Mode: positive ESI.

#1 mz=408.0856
++++, >50% | 408.0850 [C19H19ClNO7+ precursor] 286.0271 [C15H9ClNO3+]
+++, 15-50% | 304.0363 [C15H11ClNO4+] 258.0329 [C14H9ClNO2+] 246.7835
++, 4-15% | 362.0415 [C17H13ClNO6+ loss of C2H6O] 149.0240 [C8H5O3+] 332.0665 [C17H15ClNO4+ (*Cc1nc(C)c(C(=O)O)c(-c2ccccc2Cl)c1C(=O)OCC)] 373.1901 391.2780
Interpretation: [M+H]+ of C19H18ClNO7, probably CCOC(=O)c1c(COCC(=O)O)nc(C)c(C(=O)O)c1-c1ccccc1Cl. Likely class: Benzene and substituted derivatives. Estimated probability 0.70. Elutes at 0.4 min.
Possible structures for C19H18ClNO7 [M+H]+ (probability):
CCOC(=O)c1c(COCC(=O)O)nc(C)c(C(=O)O)c1-c1ccccc1Cl, p=70%
other, p=30%

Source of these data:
Sample origin: Homo sapiens
Run details: clinical group: diabetic; material: plasma; neuropathy: present; method: reversed-phase LC-MS positive mode QTOF
Title: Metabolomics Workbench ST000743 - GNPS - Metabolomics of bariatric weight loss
